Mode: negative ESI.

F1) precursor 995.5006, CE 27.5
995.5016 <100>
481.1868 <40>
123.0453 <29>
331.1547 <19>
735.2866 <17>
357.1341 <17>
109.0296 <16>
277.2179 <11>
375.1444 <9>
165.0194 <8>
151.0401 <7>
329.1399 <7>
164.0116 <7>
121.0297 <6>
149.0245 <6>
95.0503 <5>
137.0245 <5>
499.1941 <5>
Small ions: 123.0453 C7H7O2-, 109.0296 C6H5O2-, 95.0503 C6H7O-. No confident formula. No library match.

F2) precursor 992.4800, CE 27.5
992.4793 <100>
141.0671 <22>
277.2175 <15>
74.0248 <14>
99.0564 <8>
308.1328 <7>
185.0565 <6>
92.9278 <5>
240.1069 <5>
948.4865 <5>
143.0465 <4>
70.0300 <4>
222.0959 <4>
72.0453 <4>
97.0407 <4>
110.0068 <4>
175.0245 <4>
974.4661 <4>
Small ions: 143.0465 C5H7N2O3-, 141.0671 C6H9N2O2-, 99.0564 C4H7N2O-, 97.0407 C4H5N2O-, 74.0248 C2H4NO2-, 72.0453 C3H6NO-, 70.0300 C3H4NO-. Often a marker: 74.0248 (glycinate); isomers are possible. No confident formula. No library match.

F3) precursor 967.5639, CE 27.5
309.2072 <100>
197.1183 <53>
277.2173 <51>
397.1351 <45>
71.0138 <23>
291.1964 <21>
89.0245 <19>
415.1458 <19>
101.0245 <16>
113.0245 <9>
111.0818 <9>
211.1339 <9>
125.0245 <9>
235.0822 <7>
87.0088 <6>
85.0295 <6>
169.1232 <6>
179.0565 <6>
Small ions: 169.1232 C10H17O2-, 125.0245 C6H5O3-, 113.0245 C5H5O3-, 111.0818 C7H11O-, 101.0245 C4H5O3-, 89.0245 C3H5O3-, 87.0088 C3H3O3-, 85.0295 C4H5O2-, 71.0138 C3H3O2-. Often a marker: 89.0245 (lactate); isomers are possible. No confident formula. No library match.

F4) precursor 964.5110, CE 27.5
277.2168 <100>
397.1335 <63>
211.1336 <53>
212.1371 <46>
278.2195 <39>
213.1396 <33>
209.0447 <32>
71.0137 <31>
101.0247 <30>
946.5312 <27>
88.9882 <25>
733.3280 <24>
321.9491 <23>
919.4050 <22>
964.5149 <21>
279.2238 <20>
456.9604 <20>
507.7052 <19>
Small ions: 101.0247 C4H5O3-, 71.0137 C3H3O2-. No confident formula. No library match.

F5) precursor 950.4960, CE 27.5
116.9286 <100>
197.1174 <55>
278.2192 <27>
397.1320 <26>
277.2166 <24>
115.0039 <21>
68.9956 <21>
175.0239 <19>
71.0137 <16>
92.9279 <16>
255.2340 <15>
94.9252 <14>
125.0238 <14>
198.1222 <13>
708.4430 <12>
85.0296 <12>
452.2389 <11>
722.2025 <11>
Small ions: 115.0039 C4H3O4-, 85.0296 C4H5O2-, 71.0137 C3H3O2-. No confident formula. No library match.

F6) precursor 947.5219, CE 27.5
197.1183 <100> = C11H17O3-
277.2171 <61> = C18H29O2-
397.1350 <44> = C15H25O12-
71.0138 <17> = C3H3O2-
89.0245 <14> = C3H5O3-
101.0245 <12> = C4H5O3-
379.1244 <12> = C15H23O11-
577.2501 <9> = C26H41O14-
415.1455 <9> = C15H27O13-
113.0245 <7> = C5H5O3-
169.1232 <7> = C10H17O2-
125.0246 <7> = C6H5O3-
595.2634 <6>
675.3601 <5> = C33H55O14-
235.0816 <5>
85.0296 <5> = C4H5O2-
278.2199 <4>
87.0087 <4>
Ion formula probably C47H79O19-. Confidence 0.78.

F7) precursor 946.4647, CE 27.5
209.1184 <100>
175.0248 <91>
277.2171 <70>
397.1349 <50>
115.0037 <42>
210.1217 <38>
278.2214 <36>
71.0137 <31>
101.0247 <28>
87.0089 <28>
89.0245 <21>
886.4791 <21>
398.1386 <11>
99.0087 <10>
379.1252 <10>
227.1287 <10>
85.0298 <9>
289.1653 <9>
Small ions: 115.0037 C4H3O4-, 101.0247 C4H5O3-, 99.0087 C4H3O3-, 89.0245 C3H5O3-, 87.0089 C3H3O3-, 85.0298 C4H5O2-, 71.0137 C3H3O2-. Often a marker: 89.0245 (lactate); isomers are possible. No confident formula. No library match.

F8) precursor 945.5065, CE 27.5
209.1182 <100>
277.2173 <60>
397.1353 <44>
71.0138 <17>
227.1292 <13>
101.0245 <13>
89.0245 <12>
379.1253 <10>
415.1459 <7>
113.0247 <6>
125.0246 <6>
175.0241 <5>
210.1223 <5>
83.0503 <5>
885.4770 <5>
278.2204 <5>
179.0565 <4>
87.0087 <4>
Small ions: 125.0246 C6H5O3-, 113.0247 C5H5O3-, 101.0245 C4H5O3-, 89.0245 C3H5O3-, 71.0138 C3H3O2-. No confident formula. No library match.

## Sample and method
Source given for the study: Tamarindus indica
Acquired on: Q Exactive
Study: Reference metabolome of Tamarindus indica, several tissues, redundant spectra removed
